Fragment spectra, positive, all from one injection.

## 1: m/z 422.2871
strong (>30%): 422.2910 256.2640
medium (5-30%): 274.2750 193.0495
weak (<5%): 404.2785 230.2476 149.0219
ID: Tentative formulas, best first: C24H40NO5+, score 0.90. If right, neutral C24H39NO5, [M+H]+. Under C24H40NO5+: main product ions: 274.2750 C16H36NO2+, 256.2640 C16H34NO+, 193.0495 C10H9O4+. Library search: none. Eluted at 45 s.

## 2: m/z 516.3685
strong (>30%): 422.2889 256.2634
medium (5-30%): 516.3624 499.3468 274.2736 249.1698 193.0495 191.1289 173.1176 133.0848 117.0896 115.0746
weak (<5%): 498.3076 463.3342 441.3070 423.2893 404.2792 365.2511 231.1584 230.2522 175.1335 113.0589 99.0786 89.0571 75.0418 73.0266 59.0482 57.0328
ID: Tentative formulas, best first: C28H54NO5S+, score 0.36; C31H50NO5+, score 0.12. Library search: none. Eluted at 45 s.

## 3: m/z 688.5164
strong (>30%): 688.5200 [C34H74NO12+ (precursor)] 671.4960 [C34H71O12+ (loss of NH3)] 503.3096
medium (5-30%): 485.3299 [C23H49O10+] 471.3119 [C22H47O10+] 467.3150 457.3341 407.2943 397.3133 379.2991 [C20H43O6+] 301.2760 257.2466 [C16H33O2+] 177.1134 133.0846 [C6H13O3+] 89.0583 [C4H9O2+]
weak (<5%): 583.4471 475.3434 459.2716 [C20H43O11+] 439.3232 [C22H47O8+] 435.2932 425.2994 415.2595 389.2855 361.2845 [C27H37+] 353.2159 [C16H33O8+] 351.2979 347.2656 315.2233 309.1859 305.2449 [C20H33O2+] 265.1662 254.2481 [C16H32NO+] 221.1404 219.1257 213.2195 [C14H29O+] 169.1941 [C12H25+]
ID: Ion formula probably C34H74NO12+. This spectrum alone may not be enough to confirm it. Eluted at 45 s.

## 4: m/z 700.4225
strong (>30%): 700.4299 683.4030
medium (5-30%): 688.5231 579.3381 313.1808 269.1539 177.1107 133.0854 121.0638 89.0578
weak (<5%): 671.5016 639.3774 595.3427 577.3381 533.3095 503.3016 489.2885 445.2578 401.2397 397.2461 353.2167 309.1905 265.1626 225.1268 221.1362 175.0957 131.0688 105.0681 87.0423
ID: Fragments with one fitting formula: 89.0578 C4H9O2+. Tentative formulas, best first: C36H62NO12+, score 0.13. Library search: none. Eluted at 45 s.

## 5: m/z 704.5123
strong (>30%): 704.5186 [C34H74NO13+ (precursor)] 687.4921 [C34H71O13+ (loss of NH3)]
medium (5-30%): 547.3344 [C24H51O13+ (loss of C10H23N)] 177.1116 [C8H17O4+] 133.0853 [C6H13O3+] 89.0587 [C4H9O2+]
weak (<5%): 643.4634 503.3059 459.2802 397.2424 353.2184 309.1913 273.2431 265.1642 [C12H25O6+] 229.2169 221.1379 [C10H21O5+] 175.0949 141.1627 [C10H21+] 85.0999
ID: Ion C34H74NO13+, likely [M+NH4]+ of C34H70O13; structure open. Class: Organooxygen compounds. Eluted at 45 s.
Ranked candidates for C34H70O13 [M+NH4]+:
- CCCCCCCCCCOCCOCCOCCOCCOCCOCCOCCOCCOCCOCCOCCOCCO: 0.45
- something else: 0.55

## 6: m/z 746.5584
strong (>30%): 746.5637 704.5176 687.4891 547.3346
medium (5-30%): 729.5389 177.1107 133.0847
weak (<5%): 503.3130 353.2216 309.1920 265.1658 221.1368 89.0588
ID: Ion formula probably C37H80NO13+. This spectrum alone may not be enough to confirm it. Eluted at 45 s.

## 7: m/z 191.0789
strong (>30%): 173.0716 [C10H9N2O+ (loss of H2O)] 146.0608 [C9H8NO+ (loss of CH3NO)] 145.0772 130.0659 [C9H8N+ (loss of CH3NO2)] 129.0578 128.0503 [C9H6N+ (loss of CH5NO2)] 118.0654 [C8H8N+ (loss of C2H3NO2)]
medium (5-30%): 174.0811 172.0635 156.0701 155.0630 148.0631 145.0544 133.0527 132.0462 120.0464 117.0568 91.0531 [C7H7+ (loss of C3H4N2O2)] 77.0385 [C6H5+ (loss of C4H6N2O2)]
weak (<5%): 174.0568 158.0844 156.0458 148.0399 147.0564 146.0853 144.0469 134.0615 131.0742 130.0419 104.0499 [C7H6N+ (loss of C3H5NO2)] 103.0404 102.0473 101.0390 [C8H5+ (loss of C2H6N2O2)] 93.0339 92.0502 [C6H6N+ (loss of C4H5NO2)] 65.0384 [C5H5+ (loss of C5H6N2O2)]
ID: Ion C10H11N2O2+, likely [M+H]+ of C10H10N2O2; structure open. Eluted at 45 s.

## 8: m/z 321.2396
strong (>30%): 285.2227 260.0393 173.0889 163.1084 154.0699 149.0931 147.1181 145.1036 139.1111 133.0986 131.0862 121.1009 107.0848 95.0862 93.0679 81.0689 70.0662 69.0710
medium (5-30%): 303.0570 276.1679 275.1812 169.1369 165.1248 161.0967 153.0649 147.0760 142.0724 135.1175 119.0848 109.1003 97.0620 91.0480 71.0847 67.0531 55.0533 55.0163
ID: Fragments with one fitting formula: 135.1175 C10H15+, 95.0862 C7H11+, 71.0847 C5H11+, 70.0662 C4H8N+, 69.0710 C5H9+, 55.0533 C4H7+, 55.0163 C3H3O+. Possible markers: 70.0662 (proline immonium). No formula scored well. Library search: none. Eluted at 45 s.

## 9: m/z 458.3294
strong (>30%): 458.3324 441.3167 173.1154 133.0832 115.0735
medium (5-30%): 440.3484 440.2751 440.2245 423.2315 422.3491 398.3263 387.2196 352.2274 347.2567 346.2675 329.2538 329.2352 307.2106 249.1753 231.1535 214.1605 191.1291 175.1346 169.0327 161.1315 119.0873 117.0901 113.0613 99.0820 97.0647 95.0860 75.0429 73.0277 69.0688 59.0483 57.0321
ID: Fragments with one fitting formula: 95.0860 C7H11+, 75.0429 C3H7O2+, 73.0277 C3H5O2+, 69.0688 C5H9+, 59.0483 C3H7O+, 57.0321 C3H5O+. No formula scored well. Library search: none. Eluted at 45 s.

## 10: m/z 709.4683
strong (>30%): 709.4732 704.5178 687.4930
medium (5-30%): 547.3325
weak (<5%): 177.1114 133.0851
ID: The ion is C34H70NaO13+. Another ion of the same compound would help confirm this. Much of the strong signal is not assigned to this ion. Eluted at 45 s.

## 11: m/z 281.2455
strong (>30%): 265.0162 151.0294 150.0267 149.0224 109.1005 [C8H13+ (loss of C10H20O2)] 97.0996 [C7H13+ (loss of C11H20O2)] 95.0851 [C7H11+ (loss of C11H22O2)] 81.0688 [C6H9+] 69.0697 [C5H9+] 57.0686 [C4H9+]
medium (5-30%): 248.9881 234.0842 195.0041 179.0945 165.1256 [C11H17O+ (loss of C7H16O)] 151.1152 147.1163 [C11H15+ (loss of C7H18O2)] 137.1293 133.1059 123.0785 [C8H11O+ (loss of C10H22O)] 122.0643 121.1000 [C9H13+ (loss of C9H20O2)] 119.0911 109.0672 107.0811 105.0653 93.0676 [C7H9+ (loss of C11H24O2)] 83.0853 [C6H11+ (loss of C12H22O2)] 73.0468 71.0836 [C5H11+] 67.0545 [C5H7+] 59.0489 [C3H7O+] 55.0528 [C4H7+] 43.0535 [C3H7+] 43.0180 [C2H3O+] 41.0383 [C3H5+]
ID: The ion is C18H33O2+. Eluted at 46 s.

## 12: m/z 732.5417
strong (>30%): 732.5488 [C36H78NO13+ (precursor)] 715.5166 [C36H75O13+ (loss of NH3)]
medium (5-30%): 547.3286 [C24H51O13+ (loss of C12H27N)] 503.3124 322.1807 177.1113 [C8H17O4+] 133.0851 [C6H13O3+]
weak (<5%): 730.2524 715.4820 714.5626 714.4987 583.4586 570.4980 552.5092 547.3509 529.3284 521.4180 411.2396 410.2334 392.2270 [C18H34NO8+] 374.3177 371.2286 353.2220 [C27H29+] 327.2031 323.1940 323.1772 309.1946 301.2736 [C18H37O3+] 265.1705 257.2412 221.1347 [C10H21O5+] 213.2180 117.0903 [C6H13O2+] 112.0885 89.0597 [C4H9O2+] 71.0825
ID: [M+NH4]+ of C36H74O13; a weak lead is CCCCCCCCCCCCOCCOCCOCCOCCOCCOCCOCCOCCOCCOCCOCCOCCO or something close to it. Eluted at 46 s.
Ranked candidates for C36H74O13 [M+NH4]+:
- CCCCCCCCCCCCOCCOCCOCCOCCOCCOCCOCCOCCOCCOCCOCCOCCO: 0.57
- something else: 0.43

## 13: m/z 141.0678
strong (>30%): 141.0703 [C11H9+ (precursor)] 115.0550 [C9H7+ (loss of C2H2)]
medium (5-30%): 82.0638 81.0438
weak (<5%): 91.0549 [C7H7+ (loss of C4H2)] 45.0583
ID: Ion formula probably C11H9+. Eluted at 47 s.
Ranked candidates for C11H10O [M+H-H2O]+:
- 1-naphthalenemethanol, OCc1cccc2ccccc12: 0.36
- 2-naphthalenemethanol, OCc1ccc2ccccc2c1: 0.09
- something else: 0.55

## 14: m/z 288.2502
strong (>30%): 242.1934 184.2054 [C12H26N+ (loss of C4H8O3)] 95.0845 [C7H11+ (loss of C9H23NO3)]
medium (5-30%): 288.2501 [C16H34NO3+ (precursor)] 271.1707 227.2034 225.1654 194.0086 116.0699 [C5H10NO2+ (loss of C11H24O)] 116.0512 109.0996 [C8H13+ (loss of C8H21NO3)] 104.9983 101.0399 97.0998 [C7H13+ (loss of C9H21NO3)] 88.0733 [C4H10NO+] 87.0244 86.9876 83.0839 [C6H11+] 81.0685 [C6H9+] 76.0207 73.0275 [C3H5O2+] 69.0682 [C5H9+] 67.0529 [C5H7+] 58.9942 57.0688 [C4H9+] 55.0536 [C4H7+]
weak (<5%): 208.2036 199.1453 120.0114 115.0532 99.0253 88.0366 88.0205 85.0992 [C6H13+] 71.0840 70.0639 [C4H8N+]
ID: Ion formula probably C16H34NO3+. Eluted at 47 s.

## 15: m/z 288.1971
strong (>30%): 270.2820 242.1969 227.2039 194.0110 186.0961 184.2074 183.1743 [C12H23O+ (loss of C3H7NOS)] 106.0852 [C4H12NO2+ (loss of C11H18S)] 95.0858 [C7H11+ (loss of C8H19NO2S)] 88.0754 [C4H10NO+] 87.0269 [C4H7S+] 81.0691 [C6H9+] 70.0658 [C4H8N+] 69.0710 [C5H9+]
medium (5-30%): 271.1754 271.0921 260.1082 243.0909 242.1606 192.1029 [C8H18NO2S+ (loss of C7H12)] 158.0830 123.1173 [C9H15+ (loss of C6H15NO2S)] 121.0301 [C4H9O2S+ (loss of C11H21N)] 116.0694 [C5H10NO2+ (loss of C10H20S)] 109.1010 [C8H13+ (loss of C7H17NO2S)] 101.0447 97.1030 86.9895 [C3H3OS+] 85.1004 [C6H13+] 83.0847 [C6H11+] 76.0205 [C2H6NS+] 73.0278 [C3H5O2+] 71.0853 [C5H11+] 67.0530 [C5H7+] 57.0686 [C4H9+] 55.0537 [C4H7+]
ID: [M+H]+ of C15H29NO2S; a weak lead is 2-undecyl-1,3-thiazolidine-4-carboxylic Acid, CCCCCCCCCCCC1NC(C(=O)O)CS1 or something close to it. Eluted at 47 s.
Ranked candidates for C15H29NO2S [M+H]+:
- 2-undecyl-1,3-thiazolidine-4-carboxylic Acid, CCCCCCCCCCCC1NC(C(=O)O)CS1: 0.52
- 2-undecan-2-yl-1,3-thiazolidine-4-carboxylic acid, CCCCCCCCCC(C)C1NC(C(=O)O)CS1: 0.03
- something else: 0.45

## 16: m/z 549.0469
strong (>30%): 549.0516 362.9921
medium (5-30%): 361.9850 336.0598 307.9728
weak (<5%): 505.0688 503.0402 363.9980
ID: Tentative formulas, best first: C15H23N2O16P2+, score 0.14. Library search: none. Eluted at 47 s.

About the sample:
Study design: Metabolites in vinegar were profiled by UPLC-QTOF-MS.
Preparation in this study: UPLC-QTOF-MS of vinegar, positive mode.
Run type: pooled QC
Method: positive mode UPLC-QTOF
Study: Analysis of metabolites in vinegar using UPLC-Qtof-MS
